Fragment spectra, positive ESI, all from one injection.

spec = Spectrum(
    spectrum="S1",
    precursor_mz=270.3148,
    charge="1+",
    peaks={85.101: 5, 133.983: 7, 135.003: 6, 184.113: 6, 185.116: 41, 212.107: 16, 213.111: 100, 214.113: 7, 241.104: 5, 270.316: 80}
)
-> Tentative composition C18H40N+. A better scan would help confirm this. Elutes at 2.0 min.

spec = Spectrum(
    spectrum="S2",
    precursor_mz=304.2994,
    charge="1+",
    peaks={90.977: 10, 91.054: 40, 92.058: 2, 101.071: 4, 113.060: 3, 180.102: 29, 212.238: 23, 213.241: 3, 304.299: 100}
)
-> Tentatively Benzododecinium, CCCCCCCCCCCC[N+](C)(C)Cc1ccccc1 or a related isomer (C21H38N, [M]+). (p = 0.58). Elutes at 1.9 min.
Chance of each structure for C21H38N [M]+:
  Benzododecinium, CCCCCCCCCCCC[N+](C)(C)Cc1ccccc1 (0.58)
  other (0.42)
Fragment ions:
  91.054 C7H7+
  212.238 C14H30N+
  304.299 C21H38N+ precursor

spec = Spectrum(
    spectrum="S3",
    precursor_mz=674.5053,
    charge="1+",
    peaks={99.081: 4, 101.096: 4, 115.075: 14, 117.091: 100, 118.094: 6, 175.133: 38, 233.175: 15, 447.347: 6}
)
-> [M+NH4]+ of C33H68O12; probably PPG (11), CC(O)COC(C)COC(C)COC(C)COC(C)COC(C)COC(C)COC(C)COC(C)COC(C)COC(C)CO or a near isomer. Class: Organooxygen compounds. (p = 0.80). Elutes at 2.0 min.
Chance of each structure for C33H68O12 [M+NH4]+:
  PPG (11), CC(O)COC(C)COC(C)COC(C)COC(C)COC(C)COC(C)COC(C)COC(C)COC(C)COC(C)CO (0.35)
  other (0.65)
Fragment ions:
  99.081 C6H11O+
  101.096 C6H13O+
  115.075 C6H11O2+
  117.091 C6H13O2+
  175.133 C9H19O3+
  233.175 C12H25O4+

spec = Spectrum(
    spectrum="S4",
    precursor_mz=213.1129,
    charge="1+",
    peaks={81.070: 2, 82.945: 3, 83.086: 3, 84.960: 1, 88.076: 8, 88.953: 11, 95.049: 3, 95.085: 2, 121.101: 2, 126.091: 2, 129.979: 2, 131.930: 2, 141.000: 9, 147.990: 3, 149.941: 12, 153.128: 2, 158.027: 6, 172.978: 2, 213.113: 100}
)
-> Mass differences fit C5H8O4 to 81.070. No confident formula. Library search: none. Elutes at 1.8 min.

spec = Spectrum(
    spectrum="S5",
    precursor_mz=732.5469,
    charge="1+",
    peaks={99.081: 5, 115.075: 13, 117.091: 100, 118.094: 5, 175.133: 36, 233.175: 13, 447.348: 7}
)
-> [M+NH4]+ of C36H74O13; best candidate, uncertain: PPG (12), CC(O)COC(C)COC(C)COC(C)COC(C)COC(C)COC(C)COC(C)COC(C)COC(C)COC(C)COC(C)CO. Class: Organooxygen compounds. (p = 0.68). Elutes at 2.1 min.
Chance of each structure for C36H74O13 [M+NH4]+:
  PPG (12), CC(O)COC(C)COC(C)COC(C)COC(C)COC(C)COC(C)COC(C)COC(C)COC(C)COC(C)COC(C)CO (0.68)
  OCCCOCCCOCCCOCCCOCCCOCCCOCCCOCCCOCCCOCCCOCCCOCCCO (0.05)
  other (0.27)
Fragment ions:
  99.081 C6H11O+
  115.075 C6H11O2+
  117.091 C6H13O2+
  175.133 C9H19O3+
  233.175 C12H25O4+

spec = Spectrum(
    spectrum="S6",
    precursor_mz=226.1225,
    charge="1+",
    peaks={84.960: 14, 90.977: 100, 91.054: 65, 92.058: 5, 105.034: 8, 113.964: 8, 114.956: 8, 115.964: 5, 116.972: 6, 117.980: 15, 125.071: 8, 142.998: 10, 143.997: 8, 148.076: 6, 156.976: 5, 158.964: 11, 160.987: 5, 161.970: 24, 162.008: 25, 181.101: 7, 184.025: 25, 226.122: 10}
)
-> Tentative composition C15H16NO+. Some main peaks are unassigned, so the spectrum may be mixed. Elutes at 1.9 min.

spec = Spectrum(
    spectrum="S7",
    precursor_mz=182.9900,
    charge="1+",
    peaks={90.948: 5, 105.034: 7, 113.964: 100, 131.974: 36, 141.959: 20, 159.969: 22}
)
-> Likely inorganic or metal-containing ion. (p = 0.80). Elutes at 2.0 min.

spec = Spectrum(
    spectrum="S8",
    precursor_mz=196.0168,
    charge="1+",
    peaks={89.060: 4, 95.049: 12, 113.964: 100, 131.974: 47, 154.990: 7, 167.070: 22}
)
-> Likely iron adduct ion: FeC6H10N3O+. (p = 0.83). Elutes at 2.1 min.

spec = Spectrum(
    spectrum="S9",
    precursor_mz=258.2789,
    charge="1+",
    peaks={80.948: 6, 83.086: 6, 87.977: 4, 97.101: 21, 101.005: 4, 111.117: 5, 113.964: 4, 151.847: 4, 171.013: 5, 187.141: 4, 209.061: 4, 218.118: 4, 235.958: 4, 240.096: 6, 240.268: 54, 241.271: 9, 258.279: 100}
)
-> Ion C16H36NO+, likely [M+H]+ of C16H35NO; structure open. A better scan would help confirm this. (p = 0.92). Elutes at 2.0 min.
Chance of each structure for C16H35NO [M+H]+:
  1-aminohexadecan-2-ol, CCCCCCCCCCCCCCC(O)CN (0.20)
  other (0.80)
Fragment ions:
  83.086 C6H11+
  97.101 C7H13+
  111.117 C8H15+
  240.268 C16H34N+
  258.279 C16H36NO+ precursor

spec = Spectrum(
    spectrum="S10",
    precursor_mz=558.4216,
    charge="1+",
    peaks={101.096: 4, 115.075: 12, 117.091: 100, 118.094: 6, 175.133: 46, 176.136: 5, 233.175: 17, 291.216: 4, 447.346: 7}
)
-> Tentatively PPG (9), CC(O)COC(C)COC(C)COC(C)COC(C)COC(C)COC(C)COC(C)COC(C)CO or a related isomer (C27H56O10, [M+NH4]+). Class: Organooxygen compounds. (p = 0.66). Elutes at 1.8 min.
Chance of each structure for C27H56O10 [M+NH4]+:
  PPG (9), CC(O)COC(C)COC(C)COC(C)COC(C)COC(C)COC(C)COC(C)COC(C)CO (0.33)
  other (0.67)
Fragment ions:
  101.096 C6H13O+
  115.075 C6H11O2+
  117.091 C6H13O2+
  175.133 C9H19O3+
  233.175 C12H25O4+
  291.216 C15H31O5+

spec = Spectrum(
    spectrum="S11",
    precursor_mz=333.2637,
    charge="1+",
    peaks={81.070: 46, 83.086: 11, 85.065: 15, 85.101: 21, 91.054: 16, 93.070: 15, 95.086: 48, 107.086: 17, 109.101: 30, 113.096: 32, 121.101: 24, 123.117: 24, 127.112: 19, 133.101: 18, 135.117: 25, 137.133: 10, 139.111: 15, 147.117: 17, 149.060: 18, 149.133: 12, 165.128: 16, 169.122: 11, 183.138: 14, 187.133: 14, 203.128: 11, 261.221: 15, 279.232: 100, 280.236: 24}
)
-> Ion C18H37O5+, likely [M+H]+ of C18H36O5; structure open. Class: Fatty Acyls. (p = 0.99). Elutes at 1.8 min.
Chance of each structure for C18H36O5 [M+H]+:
  9,11,12-trihydroxyoctadecanoic acid, CCCCCCC(O)C(O)CC(O)CCCCCCCC(=O)O (0.09)
  10,11,12-trihydroxyoctadecanoic acid, CCCCCCC(O)C(O)C(O)CCCCCCCCC(=O)O (0.06)
  9,10,12-trihydroxyoctadecanoic acid, CCCCCCC(O)CC(O)C(O)CCCCCCCC(=O)O (0.05)
  other (0.80)
Fragment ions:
  81.070 C6H9+
  83.086 C6H11+
  85.065 C5H9O+
  85.101 C6H13+
  91.054 C7H7+
  93.070 C7H9+
  95.086 C7H11+
  107.086 C8H11+
  109.101 C8H13+
  113.096 C7H13O+
  121.101 C9H13+
  123.117 C9H15+
  127.112 C8H15O+
  133.101 C10H13+
  135.117 C10H15+
  137.133 C10H17+
  139.111 C9H15O+
  147.117 C11H15+
  149.133 C11H17+
  165.128 C11H17O+
  169.122 C10H17O2+
  183.138 C11H19O2+
  187.133 C10H19O3+
  203.128 C10H19O4+
  261.221 C18H29O+
  279.232 C18H31O2+

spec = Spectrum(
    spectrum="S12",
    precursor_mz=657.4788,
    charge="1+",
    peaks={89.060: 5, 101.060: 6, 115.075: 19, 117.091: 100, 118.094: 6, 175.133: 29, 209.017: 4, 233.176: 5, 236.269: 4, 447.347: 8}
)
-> Likely PPG (11), CC(O)COC(C)COC(C)COC(C)COC(C)COC(C)COC(C)COC(C)COC(C)COC(C)COC(C)CO (C33H68O12, [M+H]+). (p = 0.82). Elutes at 2.0 min.
Chance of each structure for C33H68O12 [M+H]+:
  PPG (11), CC(O)COC(C)COC(C)COC(C)COC(C)COC(C)COC(C)COC(C)COC(C)COC(C)COC(C)CO (0.82)
  other (0.18)
Fragment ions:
  89.060 C4H9O2+
  101.060 C5H9O2+
  115.075 C6H11O2+
  117.091 C6H13O2+
  175.133 C9H19O3+
  233.176 C12H25O4+

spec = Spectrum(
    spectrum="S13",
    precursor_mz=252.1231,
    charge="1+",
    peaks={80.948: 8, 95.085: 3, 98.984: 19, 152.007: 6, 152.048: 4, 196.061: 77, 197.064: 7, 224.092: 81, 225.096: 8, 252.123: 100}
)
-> Likely CCOC(=O)c1cc(C(=O)OCC)c(C)nc1C (C13H17NO4, [M+H]+). Class: Pyridines and derivatives. (p = 0.71). Elutes at 1.9 min.
Chance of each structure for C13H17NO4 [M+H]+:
  CCOC(=O)c1cc(C(=O)OCC)c(C)nc1C (0.71)
  diethyl 2-ethylpyridine-3,5-dicarboxylate, CCOC(=O)c1cnc(CC)c(C(=O)OCC)c1 (0.08)
  other (0.21)
Fragment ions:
  95.085 C7H11+
  196.061 C9H10NO4+
  224.092 C11H14NO4+
  252.123 C13H18NO4+ precursor

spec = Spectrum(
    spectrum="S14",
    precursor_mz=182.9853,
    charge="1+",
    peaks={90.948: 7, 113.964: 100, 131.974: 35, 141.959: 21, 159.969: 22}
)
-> Likely inorganic or metal-containing ion. (p = 0.80). Elutes at 2.1 min.

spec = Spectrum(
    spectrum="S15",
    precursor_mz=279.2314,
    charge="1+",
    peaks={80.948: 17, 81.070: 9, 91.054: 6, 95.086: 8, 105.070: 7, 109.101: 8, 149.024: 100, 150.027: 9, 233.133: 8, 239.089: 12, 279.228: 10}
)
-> The ion is C18H31O2+. Some main peaks are unassigned, so the spectrum may be mixed. Elutes at 1.8 min.

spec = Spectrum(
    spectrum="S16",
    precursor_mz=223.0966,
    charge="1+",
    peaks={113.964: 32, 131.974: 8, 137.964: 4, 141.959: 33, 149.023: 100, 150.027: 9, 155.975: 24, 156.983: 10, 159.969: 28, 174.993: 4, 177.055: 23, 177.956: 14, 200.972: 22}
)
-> Best structure, with high confidence: Diethyl phthalate, CCOC(=O)c1ccccc1C(=O)OCC (C12H14O4, [M+H]+). Some main peaks are unassigned, so the spectrum may be mixed. Elutes at 1.9 min.

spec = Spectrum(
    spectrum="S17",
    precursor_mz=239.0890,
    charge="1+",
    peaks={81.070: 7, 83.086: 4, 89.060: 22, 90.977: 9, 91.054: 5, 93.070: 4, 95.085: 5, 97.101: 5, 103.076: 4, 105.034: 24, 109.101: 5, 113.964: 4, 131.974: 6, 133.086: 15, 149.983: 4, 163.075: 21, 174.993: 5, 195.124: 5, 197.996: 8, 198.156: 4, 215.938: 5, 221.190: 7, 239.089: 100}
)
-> Ion C10H16NaO5+, likely [M+Na]+ of C10H16O5; structure open. Another ion of the same compound would help confirm this. (p = 0.72). Elutes at 2.1 min.
Fragment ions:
  81.070 C6H9+
  83.086 C6H11+
  89.060 C4H9O2+
  91.054 C7H7+
  93.070 C7H9+
  95.085 C7H11+
  97.101 C7H13+
  103.076 C5H11O2+
  105.034 C7H5O+
  109.101 C8H13+
  133.086 C6H13O3+
  163.075 C10H11O2+
  239.089 C10H16NaO5+ precursor

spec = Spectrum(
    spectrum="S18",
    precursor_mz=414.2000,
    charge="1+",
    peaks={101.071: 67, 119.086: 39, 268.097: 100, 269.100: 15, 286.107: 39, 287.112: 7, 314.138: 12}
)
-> No confident formula. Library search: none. Elutes at 2.0 min.

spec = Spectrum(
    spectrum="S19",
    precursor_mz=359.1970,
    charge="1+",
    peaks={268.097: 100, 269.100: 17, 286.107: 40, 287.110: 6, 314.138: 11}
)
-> Tentative composition C20H27N2O4+. Some main peaks are unassigned, so the spectrum may be mixed. Elutes at 2.0 min.

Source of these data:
Mass spectrometer: Q Exactive
Run type: blank
Project: ONR RatStudy
Tags: Sleep Deprivation
